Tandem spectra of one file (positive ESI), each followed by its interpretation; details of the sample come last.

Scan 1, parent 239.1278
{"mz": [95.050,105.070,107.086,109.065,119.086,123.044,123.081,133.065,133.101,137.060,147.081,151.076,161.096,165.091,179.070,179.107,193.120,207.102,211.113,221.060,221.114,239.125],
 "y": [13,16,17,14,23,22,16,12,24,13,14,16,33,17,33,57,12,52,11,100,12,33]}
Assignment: C13H19O4+; most likely C13H18O4 as [M+H]+. No structure assigned. Observed at 6.2 min.
Fragment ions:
  207.102 = C12H15O3+ (CH4O lost)
  179.107 = C11H15O2+ (C2H4O2 lost)
  179.070 = C10H11O3+ (C3H8O lost)
  165.091 = C10H13O2+ (C3H6O2 lost)
  161.096 = C11H13O+ (C2H6O3 lost)
  151.076 = C9H11O2+ (C4H8O2 lost)
  147.081 = C10H11O+ (C3H8O3 lost)
  137.060 = C8H9O2+
  133.101 = C10H13+
  133.065 = C9H9O+
  123.081 = C8H11O+
  123.044 = C7H7O2+
  119.086 = C9H11+
  109.065 = C7H9O+
  107.086 = C8H11+
  105.070 = C8H9+
  95.050 = C6H7O+

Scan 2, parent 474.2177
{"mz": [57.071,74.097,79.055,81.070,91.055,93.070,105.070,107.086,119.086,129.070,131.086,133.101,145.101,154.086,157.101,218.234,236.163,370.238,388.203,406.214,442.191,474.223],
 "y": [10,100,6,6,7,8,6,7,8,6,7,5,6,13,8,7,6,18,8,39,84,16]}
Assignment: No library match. No confident formula. Low-mass fragments fit 157.101 C12H13+, 154.086 C8H12NO2+, 145.101 C11H13+, 133.101 C10H13+, 131.086 C10H11+, 129.070 C10H9+, 119.086 C9H11+, 107.086 C8H11+, 105.070 C8H9+, 93.070 C7H9+, 91.055 C7H7+, 81.070 C6H9+, 79.055 C6H7+, 74.097 C4H12N+. Observed at 6.2 min.

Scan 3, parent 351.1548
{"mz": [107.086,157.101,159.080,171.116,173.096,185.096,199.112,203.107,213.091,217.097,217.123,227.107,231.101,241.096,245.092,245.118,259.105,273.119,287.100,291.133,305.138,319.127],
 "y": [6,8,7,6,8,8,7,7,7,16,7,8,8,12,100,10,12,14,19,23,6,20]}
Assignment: C17H23N2O6+; most likely C17H22N2O6 as [M+H]+. No structure assigned. Observed at 5.4 min.
Fragment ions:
  259.105 = C11H17NO6+•
  245.118 = C15H17O3+
  245.092 = C13H13N2O3+
  241.096 = C11H15NO5+•
  227.107 = C15H15O2+
  217.123 = C14H17O2+
  217.097 = C12H13N2O2+
  213.091 = C14H13O2+
  203.107 = C13H15O2+
  199.112 = C14H15O+
  185.096 = C13H13O+
  173.096 = C12H13O+
  171.116 = C13H15+
  159.080 = C11H11O+
  157.101 = C12H13+
  107.086 = C8H11+

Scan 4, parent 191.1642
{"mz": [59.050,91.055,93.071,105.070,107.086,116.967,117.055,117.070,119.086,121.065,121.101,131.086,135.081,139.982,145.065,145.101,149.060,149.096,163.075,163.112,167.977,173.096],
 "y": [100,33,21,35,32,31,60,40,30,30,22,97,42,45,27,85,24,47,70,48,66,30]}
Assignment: Best ion formula, uncertain: C10H23O3+. This spectrum alone may not be enough to confirm it. Much of the strong signal is not assigned to this ion. Observed at 6.0 min.

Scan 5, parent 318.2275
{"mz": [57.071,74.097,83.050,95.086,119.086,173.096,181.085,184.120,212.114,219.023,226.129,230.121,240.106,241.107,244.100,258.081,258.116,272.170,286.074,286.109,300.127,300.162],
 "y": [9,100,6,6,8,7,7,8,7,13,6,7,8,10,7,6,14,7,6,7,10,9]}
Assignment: Best ion formula, uncertain: C16H32NO5+. Observed at 5.7 min.
Fragment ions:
  173.096 = C12H13O+
  119.086 = C9H11+
  95.086 = C7H11+
  83.050 = C5H7O+
  74.097 = C4H12N+
  57.071 = C4H9+

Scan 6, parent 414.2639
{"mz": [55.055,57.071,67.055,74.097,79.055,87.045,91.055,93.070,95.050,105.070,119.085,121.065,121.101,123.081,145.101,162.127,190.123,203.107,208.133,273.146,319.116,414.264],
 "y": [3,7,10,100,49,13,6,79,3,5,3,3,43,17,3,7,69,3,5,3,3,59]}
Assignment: Best ion formula, uncertain: C25H36NO4+. Observed at 5.6 min.
Fragment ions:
  414.264 = C25H36NO4+ precursor
  208.133 = C12H18NO2+
  190.123 = C12H16NO+
  123.081 = C8H11O+
  121.101 = C9H13+
  105.070 = C8H9+
  93.070 = C7H9+
  91.055 = C7H7+
  87.045 = C4H7O2+
  79.055 = C6H7+
  74.097 = C4H12N+
  67.055 = C5H7+
  57.071 = C4H9+

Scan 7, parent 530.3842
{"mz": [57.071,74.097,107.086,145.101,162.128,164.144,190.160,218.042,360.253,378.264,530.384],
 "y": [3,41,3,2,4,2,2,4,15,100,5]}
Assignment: Best ion formula, uncertain: C32H52NO5+. Observed at 6.3 min.
Fragment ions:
  530.384 = C32H52NO5+ precursor
  378.264 = C22H36NO4+
  162.128 = C11H16N+
  74.097 = C4H12N+

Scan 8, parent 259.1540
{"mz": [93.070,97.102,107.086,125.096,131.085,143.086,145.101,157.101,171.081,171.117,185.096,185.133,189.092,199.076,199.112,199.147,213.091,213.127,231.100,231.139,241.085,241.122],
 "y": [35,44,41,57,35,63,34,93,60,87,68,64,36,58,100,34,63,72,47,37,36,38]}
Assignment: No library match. No confident formula. Mass differences fit C6H10O5 to 97.102. Low-mass fragments fit 125.096 C8H13O+, 107.086 C8H11+, 97.102 C7H13+, 93.070 C7H9+. Observed at 5.7 min.

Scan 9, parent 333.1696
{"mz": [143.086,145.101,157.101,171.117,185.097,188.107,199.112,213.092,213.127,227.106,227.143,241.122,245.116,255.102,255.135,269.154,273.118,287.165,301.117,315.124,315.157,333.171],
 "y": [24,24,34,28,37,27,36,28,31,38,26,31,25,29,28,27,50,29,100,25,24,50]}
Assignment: Ion formula C19H25O5+; adduct and structure open. Observed at 5.5 min.
Fragment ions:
  333.171 = C19H25O5+ precursor
  287.165 = C18H23O3+ (CH2O2 lost)
  269.154 = C18H21O2+ (CH2O2 + H2O lost)
  255.102 = C16H15O3+ (C3H10O2 lost)
  227.143 = C16H19O+
  227.106 = C15H15O2+
  213.092 = C14H13O2+
  199.112 = C14H15O+
  185.097 = C13H13O+
  171.117 = C13H15+
  157.101 = C12H13+
  145.101 = C11H13+
  143.086 = C11H11+

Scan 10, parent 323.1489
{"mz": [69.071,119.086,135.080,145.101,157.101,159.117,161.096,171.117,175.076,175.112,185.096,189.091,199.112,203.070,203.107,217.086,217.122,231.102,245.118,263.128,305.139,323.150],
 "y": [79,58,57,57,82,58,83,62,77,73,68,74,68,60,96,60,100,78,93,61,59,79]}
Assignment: C17H23O6+; most likely C17H22O6 as [M+H]+. No structure assigned. Observed at 6.1 min.
Fragment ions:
  323.150 = C17H23O6+ precursor
  305.139 = C17H21O5+ (H2O lost)
  263.128 = C15H19O4+ (C2H4O2 lost)
  245.118 = C15H17O3+ (C2H6O3 lost)
  231.102 = C14H15O3+ (C3H8O3 lost)
  217.122 = C14H17O2+
  217.086 = C13H13O3+
  203.107 = C13H15O2+
  203.070 = C12H11O3+
  199.112 = C14H15O+
  189.091 = C12H13O2+
  185.096 = C13H13O+
  175.112 = C12H15O+
  175.076 = C11H11O2+
  171.117 = C13H15+
  161.096 = C11H13O+
  159.117 = C12H15+
  157.101 = C12H13+
  145.101 = C11H13+
  135.080 = C9H11O+
  119.086 = C9H11+
  69.071 = C5H9+

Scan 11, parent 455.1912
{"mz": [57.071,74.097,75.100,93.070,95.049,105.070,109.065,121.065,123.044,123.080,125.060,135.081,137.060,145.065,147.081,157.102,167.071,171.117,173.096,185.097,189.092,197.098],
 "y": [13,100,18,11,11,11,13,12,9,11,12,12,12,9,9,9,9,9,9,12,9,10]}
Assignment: Best ion formula, uncertain: C22H31O10+. Observed at 5.4 min.
Fragment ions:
  197.098 = C14H13O+
  189.092 = C12H13O2+
  185.097 = C13H13O+
  173.096 = C12H13O+
  171.117 = C13H15+
  167.071 = C9H11O3+
  157.102 = C12H13+
  147.081 = C10H11O+
  145.065 = C10H9O+
  137.060 = C8H9O2+
  135.081 = C9H11O+
  125.060 = C7H9O2+
  123.080 = C8H11O+
  123.044 = C7H7O2+
  121.065 = C8H9O+
  109.065 = C7H9O+
  105.070 = C8H9+
  95.049 = C6H7O+
  93.070 = C7H9+
  57.071 = C4H9+

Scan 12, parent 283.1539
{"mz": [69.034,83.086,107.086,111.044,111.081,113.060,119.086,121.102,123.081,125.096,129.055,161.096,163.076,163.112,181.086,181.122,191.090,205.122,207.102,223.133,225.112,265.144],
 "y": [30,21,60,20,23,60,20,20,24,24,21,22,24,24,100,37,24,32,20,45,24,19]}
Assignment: C15H23O5+; most likely C15H22O5 as [M+H]+. No structure assigned. Observed at 5.7 min.
Fragment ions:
  265.144 = C15H21O4+ (H2O lost)
  223.133 = C13H19O3+ (C2H4O2 lost)
  207.102 = C12H15O3+ (C3H8O2 lost)
  205.122 = C13H17O2+ (C2H6O3 lost)
  181.122 = C11H17O2+
  181.086 = C10H13O3+
  163.112 = C11H15O+
  163.076 = C10H11O2+
  161.096 = C11H13O+
  129.055 = C6H9O3+
  125.096 = C8H13O+
  123.081 = C8H11O+
  121.102 = C9H13+
  119.086 = C9H11+
  113.060 = C6H9O2+
  111.081 = C7H11O+
  111.044 = C6H7O2+
  107.086 = C8H11+
  83.086 = C6H11+
  69.034 = C4H5O+

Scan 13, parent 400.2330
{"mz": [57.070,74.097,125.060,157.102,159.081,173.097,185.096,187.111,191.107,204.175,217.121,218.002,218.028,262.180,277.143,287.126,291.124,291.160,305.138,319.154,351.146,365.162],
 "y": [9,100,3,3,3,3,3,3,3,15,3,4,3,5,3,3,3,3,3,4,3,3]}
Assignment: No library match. Formula candidates: C20H34NO7+ (67% of fragment height). Assuming C20H34NO7+: fragments: 319.154 C18H23O5+, 262.180 C16H24NO2+, 204.175 C14H22N+, 57.070 C4H9+. Observed at 5.4 min.

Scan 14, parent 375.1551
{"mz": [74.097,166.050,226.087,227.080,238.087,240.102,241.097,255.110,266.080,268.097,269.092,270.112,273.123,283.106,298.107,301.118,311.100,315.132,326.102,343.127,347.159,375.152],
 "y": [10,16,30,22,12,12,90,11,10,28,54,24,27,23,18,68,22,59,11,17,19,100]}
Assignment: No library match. No confident formula. Low-mass fragments fit 166.050 C8H8NO3+. Observed at 5.6 min.

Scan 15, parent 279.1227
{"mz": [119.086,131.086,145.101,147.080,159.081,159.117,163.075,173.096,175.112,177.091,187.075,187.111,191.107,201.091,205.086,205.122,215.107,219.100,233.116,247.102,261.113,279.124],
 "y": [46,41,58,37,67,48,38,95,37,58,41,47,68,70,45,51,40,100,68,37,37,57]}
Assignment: Ion formula C15H19O5+; adduct and structure open. Observed at 5.4 min.
Fragment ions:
  279.124 = C15H19O5+ precursor
  261.113 = C15H17O4+ (H2O lost)
  215.107 = C14H15O2+ (CH2O2 + H2O lost)
  205.086 = C12H13O3+ (C3H6O2 lost)
  201.091 = C13H13O2+ (C2H6O3 lost)
  191.107 = C12H15O2+ (C3H4O3 lost)
  187.111 = C13H15O+ (C2H4O4 lost)
  187.075 = C12H11O2+ (C3H8O3 lost)
  177.091 = C11H13O2+
  175.112 = C12H15O+
  173.096 = C12H13O+
  163.075 = C10H11O2+
  159.117 = C12H15+
  159.081 = C11H11O+
  147.080 = C10H11O+
  145.101 = C11H13+
  131.086 = C10H11+
  119.086 = C9H11+

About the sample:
Source given for the study: environmental samples
Instrument: Q Exactive HF
Preparation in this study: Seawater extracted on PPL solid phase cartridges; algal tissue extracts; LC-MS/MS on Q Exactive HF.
Water position: Benthos
Material: seawater dissolved organic matter
Extract: PPL solid phase extraction
Setting: kelp forest site 1
Data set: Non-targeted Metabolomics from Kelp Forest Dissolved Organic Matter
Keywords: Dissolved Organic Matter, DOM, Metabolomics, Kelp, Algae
